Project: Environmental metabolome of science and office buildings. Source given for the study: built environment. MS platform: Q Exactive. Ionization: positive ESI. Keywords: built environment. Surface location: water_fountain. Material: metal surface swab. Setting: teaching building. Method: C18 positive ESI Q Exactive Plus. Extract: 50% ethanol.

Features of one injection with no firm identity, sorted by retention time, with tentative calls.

{"SpectrumId": "S1", "Precursor": 569.2928, "Charge": "1+", "RtS": 318, "msms": [[81.0699, 17, "C6H9+"], [83.0855, 30, "C6H11+"], [97.1012, 38, "C7H13+"], [107.0855, 22, "C8H11+"], [111.0806, 22, "C7H11O+"], [125.0961, 67, "C8H13O+"], [153.0910, 16, "C9H13O2+"], [183.0628, 21, "C7H12NaO4+"], [183.0996, 31, "C8H16NaO3+"], [189.1121, 36, "C9H17O4+"], [197.0785, 20, "C8H14NaO4+"], [211.0941, 56, "C9H16NaO4+"], [213.1121, 19, "C11H17O4+"], [227.1275, 52, "C12H19O4+"], [245.1380, 26, "C12H21O5+"], [381.1880, 113, "C18H30NaO7+"], [395.2031, 47, "C19H32NaO7+"], [409.1803, 31], [409.2196, 47, "C20H34NaO7+"], [423.1968, 21], [437.2134, 16, "C21H34NaO8+"], [569.2919, 999, "C27H46NaO11+ (precursor)"]]}
Assignment: Best ion formula, uncertain: C27H46NaO11+.

{"SpectrumId": "S2", "Precursor": 564.3363, "Charge": "1+", "RtS": 318, "msms": [[83.0855, 310, "C6H11+"], [97.1012, 409, "C7H13+"], [107.0855, 215, "C8H11+"], [111.0805, 226, "C7H11O+"], [125.0961, 925, "C8H13O+"], [143.0702, 396, "C7H11O3+"], [175.0966, 288, "C8H15O4+"], [189.1122, 883, "C9H17O4+"], [199.0964, 207, "C10H15O4+"], [213.1119, 299, "C11H17O4+"], [227.1276, 999, "C12H19O4+"], [245.1381, 629, "C12H21O5+"], [341.1957, 411, "C18H29O6+"], [359.2062, 393, "C18H31O7+"], [369.2281, 386, "C20H33O6+"], [373.2219, 207, "C19H33O7+"], [387.2013, 279, "C19H31O8+"], [387.2403, 325], [401.2169, 182, "C20H33O8+"], [415.2329, 230, "C21H35O8+"], [511.2903, 410, "C27H43O9+ (loss of 2 H2O + NH3)"], [529.3005, 493, "C27H45O10+ (loss of H2O + NH3)"]]}
Assignment: Best ion formula, uncertain: C27H50NO11+.

{"SpectrumId": "S3", "Precursor": 209.1537, "Charge": "1+", "RtS": 319, "msms": [[55.0182, 203, "C3H3O+"], [71.0492, 129, "C4H7O+"], [93.0699, 150, "C7H9+"], [99.0441, 197, "C5H7O2+"], [107.0855, 136, "C8H11+"], [121.0647, 251, "C8H9O+ (loss of C5H12O)"], [121.1011, 117, "C9H13+ (loss of C4H8O2)"], [123.0804, 248, "C8H11O+ (loss of C5H10O)"], [125.0597, 127, "C7H9O2+ (loss of C6H12)"], [133.1011, 196, "C10H13+ (loss of C3H8O2)"], [149.0597, 430], [149.0960, 127, "C10H13O+ (loss of C3H8O)"], [151.1116, 207, "C10H15O+ (loss of C3H6O)"], [153.0909, 183, "C9H13O2+ (loss of C4H8)"], [169.0494, 136], [173.1326, 106, "C13H17+ (loss of 2 H2O)"], [177.0546, 444], [181.0861, 114], [191.0702, 142], [191.1068, 108], [191.1430, 139, "C13H19O+ (loss of H2O)"], [209.1534, 999, "C13H21O2+ (precursor)"]]}
Assignment: Likely formula C13H20O2 ([M+H]+, ion C13H21O2+).

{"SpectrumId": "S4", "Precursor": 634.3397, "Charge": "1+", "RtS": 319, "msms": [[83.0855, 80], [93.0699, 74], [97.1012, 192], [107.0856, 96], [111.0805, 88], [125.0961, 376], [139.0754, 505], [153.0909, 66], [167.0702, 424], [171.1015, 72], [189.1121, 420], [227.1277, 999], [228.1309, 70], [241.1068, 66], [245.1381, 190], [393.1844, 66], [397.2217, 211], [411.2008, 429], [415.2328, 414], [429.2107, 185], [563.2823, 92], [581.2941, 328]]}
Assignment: By mass alone: 171.1015 C9H15O3+, 167.0702 C9H11O3+, 153.0909 C9H13O2+, 139.0754 C8H11O2+, 125.0961 C8H13O+, 111.0805 C7H11O+, 107.0856 C8H11+, 97.1012 C7H13+, 93.0699 C7H9+, 83.0855 C6H11+. Tentative formulas, best first: C34H52NO8S+, score 0.48. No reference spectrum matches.

{"SpectrumId": "S5", "Precursor": 617.3165, "Charge": "1+", "RtS": 320, "msms": [[59.0494, 193, "C3H7O+"], [81.0699, 148, "C6H9+"], [83.0855, 194, "C6H11+"], [93.0698, 176, "C7H9+"], [97.1012, 303, "C7H13+"], [99.0441, 126, "C5H7O2+"], [107.0855, 217, "C8H11+"], [111.0804, 150, "C7H11O+"], [123.0803, 165, "C8H11O+"], [125.0961, 611, "C8H13O+"], [139.0752, 390, "C8H11O2+"], [149.0962, 230, "C10H13O+"], [153.0911, 149, "C9H13O2+"], [163.1116, 131, "C11H15O+"], [167.0703, 313, "C9H11O3+"], [189.1122, 549, "C9H17O4+"], [227.1276, 999, "C12H19O4+"], [245.1382, 200, "C12H21O5+"], [397.2229, 164, "C21H33O7+"], [411.1975, 265], [415.2337, 270, "C21H35O8+"], [581.2972, 192, "C30H45O11+ (loss of 2 H2O)"]]}
Assignment: Best ion formula, uncertain: C30H49O13+.

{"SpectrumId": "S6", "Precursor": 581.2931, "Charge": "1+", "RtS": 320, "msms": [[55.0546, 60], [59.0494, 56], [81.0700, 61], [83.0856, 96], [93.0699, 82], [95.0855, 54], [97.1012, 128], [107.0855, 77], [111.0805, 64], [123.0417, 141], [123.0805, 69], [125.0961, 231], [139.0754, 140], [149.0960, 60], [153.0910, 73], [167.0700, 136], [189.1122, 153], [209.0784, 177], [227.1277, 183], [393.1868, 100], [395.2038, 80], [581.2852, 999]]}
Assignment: By mass alone: 153.0910 C9H13O2+, 149.0960 C10H13O+, 139.0754 C8H11O2+, 125.0961 C8H13O+, 123.0805 C8H11O+, 111.0805 C7H11O+, 107.0855 C8H11+, 97.1012 C7H13+, 95.0855 C7H11+, 93.0699 C7H9+, 83.0856 C6H11+, 81.0700 C6H9+, 59.0494 C3H7O+, 55.0546 C4H7+. Tentative formulas, best first: C28H46NaO11+, score 0.14. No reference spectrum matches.

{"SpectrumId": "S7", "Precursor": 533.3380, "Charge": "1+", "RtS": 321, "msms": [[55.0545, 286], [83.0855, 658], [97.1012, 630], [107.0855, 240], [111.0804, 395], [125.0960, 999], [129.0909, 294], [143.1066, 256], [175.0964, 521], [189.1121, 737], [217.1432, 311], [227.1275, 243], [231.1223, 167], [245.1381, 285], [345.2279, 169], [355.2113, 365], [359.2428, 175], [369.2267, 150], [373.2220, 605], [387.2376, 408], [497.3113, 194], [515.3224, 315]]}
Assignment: By mass alone: 143.1066 C8H15O2+, 129.0909 C7H13O2+, 125.0960 C8H13O+, 111.0804 C7H11O+, 107.0855 C8H11+, 97.1012 C7H13+, 83.0855 C6H11+, 55.0545 C4H7+. No formula scored well. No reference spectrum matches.

{"SpectrumId": "S8", "Precursor": 272.2583, "Charge": "1+", "RtS": 321, "msms": [[57.0702, 44, "C4H9+"], [58.0654, 101, "C3H8N+"], [71.0856, 35, "C5H11+"], [85.1012, 15, "C6H13+"], [104.0706, 192, "C4H10NO2+"], [272.2583, 999, "C16H34NO2+ (precursor)"]]}
Assignment: Likely 2-(Dodecyldimethylammonio)acetate, CCCCCCCCCCCC[N+](C)(C)CC(=O)[O-] or a close isomer (C16H33NO2, [M+H]+). Likely class: Carboxylic acids and derivatives.
Possible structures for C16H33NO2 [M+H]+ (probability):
  2-(Dodecyldimethylammonio)acetate, CCCCCCCCCCCC[N+](C)(C)CC(=O)[O-] 82%
  other 18%

{"SpectrumId": "S9", "Precursor": 555.3141, "Charge": "1+", "RtS": 322, "msms": [[55.0546, 30, "C4H7+"], [59.0495, 34, "C3H7O+"], [81.0700, 33, "C6H9+"], [83.0855, 65, "C6H11+"], [93.0699, 24, "C7H9+"], [95.0856, 35, "C7H11+"], [97.1012, 77, "C7H13+"], [107.0855, 50, "C8H11+"], [109.1013, 32, "C8H13+"], [111.0805, 38, "C7H11O+"], [125.0961, 120, "C8H13O+"], [143.1068, 25, "C8H15O2+"], [153.0908, 25, "C9H13O2+"], [183.0995, 31, "C8H16NaO3+"], [189.1122, 77, "C9H17O4+"], [211.0941, 34, "C9H16NaO4+"], [227.1275, 81, "C12H19O4+"], [367.2090, 94, "C18H32NaO6+"], [381.2246, 50, "C19H34NaO6+"], [395.2036, 117, "C19H32NaO7+"], [409.2188, 58, "C20H34NaO7+"], [555.3140, 999, "C27H48NaO10+ (precursor)"]]}
Assignment: Best ion formula, uncertain: C27H48NaO10+.

{"SpectrumId": "S10", "Precursor": 343.2093, "Charge": "1+", "RtS": 322, "msms": [[59.0494, 109, "C3H7O+"], [67.0544, 75, "C5H7+"], [71.0856, 134, "C5H11+"], [81.0699, 120, "C6H9+"], [83.0855, 78, "C6H11+"], [93.0699, 90, "C7H9+"], [95.0855, 179, "C7H11+"], [97.1012, 136, "C7H13+"], [99.0805, 158, "C6H11O+"], [105.0335, 274, "C7H5O+"], [107.0854, 101, "C8H11+"], [109.1012, 81, "C8H13+"], [125.0961, 184, "C8H13O+"], [137.0962, 103, "C9H13O+"], [161.1324, 92, "C12H17+"], [163.0752, 486, "C10H11O2+"], [179.1428, 93, "C12H19O+"], [189.1120, 137, "C9H17O4+"], [240.2321, 889], [241.2356, 67], [325.1808, 89], [343.2107, 999, "C16H32NaO6+ (precursor)"]]}
Assignment: Best ion formula, uncertain: C16H32NaO6+. Another ion of the same compound would help confirm this.

{"SpectrumId": "S11", "Precursor": 328.3208, "Charge": "1+", "RtS": 322, "msms": [[55.0546, 12, "C4H7+"], [57.0702, 9, "C4H9+"], [67.0544, 8, "C5H7+"], [71.0493, 9, "C4H7O+"], [81.0699, 15, "C6H9+"], [83.0856, 15, "C6H11+"], [91.0542, 13, "C7H7+"], [93.0699, 70, "C7H9+"], [95.0855, 20, "C7H11+"], [97.1012, 11, "C7H13+"], [99.0441, 43, "C5H7O2+"], [107.0855, 13, "C8H11+"], [109.1013, 13, "C8H13+"], [111.0804, 29, "C7H11O+"], [125.0597, 8], [125.0962, 15, "C8H13O+"], [136.1120, 13, "C9H14N+"], [186.2215, 15, "C12H28N+"], [188.1642, 21, "C10H22NO2+"], [245.0697, 11], [311.1641, 17], [328.3208, 999, "C20H42NO2+ (precursor)"]]}
Assignment: Best ion formula, uncertain: C20H42NO2+.

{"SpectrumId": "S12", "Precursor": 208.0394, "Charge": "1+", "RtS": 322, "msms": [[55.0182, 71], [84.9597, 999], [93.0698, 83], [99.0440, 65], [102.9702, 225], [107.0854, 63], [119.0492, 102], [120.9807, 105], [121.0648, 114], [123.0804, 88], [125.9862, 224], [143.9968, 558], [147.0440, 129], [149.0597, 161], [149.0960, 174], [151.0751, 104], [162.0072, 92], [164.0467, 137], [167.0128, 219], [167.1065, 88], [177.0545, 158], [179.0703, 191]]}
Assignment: Likely calcium adduct ion: CaC7H10N3O2+. A better scan would help confirm this.

{"SpectrumId": "S13", "Precursor": 550.3585, "Charge": "1+", "RtS": 323, "msms": [[55.0545, 318, "C4H7+"], [81.0698, 317, "C6H9+"], [83.0854, 360, "C6H11+"], [95.0855, 334, "C7H11+"], [97.1011, 632, "C7H13+"], [99.0441, 472, "C5H7O2+"], [107.0855, 443, "C8H11+"], [111.0804, 343, "C7H11O+"], [123.0417, 411], [125.0961, 999, "C8H13O+"], [175.0968, 327, "C8H15O4+"], [189.1123, 715, "C9H17O4+"], [217.1434, 310, "C11H21O4+"], [227.1275, 519, "C12H19O4+"], [245.1374, 405, "C12H21O5+"], [251.1252, 446], [309.1658, 330], [333.1682, 310], [335.1833, 316], [373.2222, 581, "C19H33O7+"], [387.2376, 486, "C20H35O7+"], [515.3279, 384]]}
Assignment: Likely formula C27H48O10 ([M+NH4]+, ion C27H52NO10+).

{"SpectrumId": "S14", "Precursor": 577.3353, "Charge": "1+", "RtS": 323, "msms": [[55.0545, 73, "C4H7+"], [59.0494, 326, "C3H7O+"], [71.0492, 66, "C4H7O+"], [83.0490, 77, "C5H7O+"], [83.0854, 146, "C6H11+"], [97.1012, 92, "C7H13+"], [99.0441, 75, "C5H7O2+"], [107.0855, 83, "C8H11+"], [111.0805, 102, "C7H11O+"], [123.0803, 65, "C8H11O+"], [125.0961, 208, "C8H13O+"], [175.0967, 135, "C8H15O4+"], [189.1119, 125, "C9H17O4+"], [213.1118, 201, "C11H17O4+"], [214.1152, 116], [227.1274, 189, "C12H19O4+"], [228.1312, 91], [361.1989, 64, "C19H30NaO5+"], [402.2196, 93], [435.2355, 68, "C22H36NaO7+"], [461.2501, 69, "C24H38NaO7+"], [577.3339, 999, "C30H50NaO9+ (precursor)"]]}
Assignment: Likely formula C30H50O9 ([M+Na]+, ion C30H50NaO9+). A better scan would help confirm this.

{"SpectrumId": "S15", "Precursor": 346.3100, "Charge": "1+", "RtS": 323, "msms": [[58.0654, 103, "C3H8N+"], [81.0699, 14, "C6H9+"], [91.0542, 304, "C7H7+"], [92.0576, 12], [93.0698, 9], [95.0491, 7], [95.0855, 13, "C7H11+"], [99.0441, 7], [107.0855, 8], [109.1011, 8], [119.0855, 35, "C9H11+"], [125.0960, 9], [148.0869, 7], [163.1116, 7], [183.1014, 9], [226.2168, 8], [254.2477, 208, "C16H32NO+ (loss of C7H8)"], [255.2513, 20], [293.2107, 11], [311.2230, 8], [329.1736, 7], [346.3100, 999, "C23H40NO+ (precursor)"]]}
Assignment: Tentatively CC(=O)CCCCCCCCCCCC[N+](C)(C)Cc1ccccc1 or a related isomer (C23H40NO, [M]+). Likely class: Benzene and substituted derivatives.
Possible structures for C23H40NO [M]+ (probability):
  CC(=O)CCCCCCCCCCCC[N+](C)(C)Cc1ccccc1 70%
  other 30%
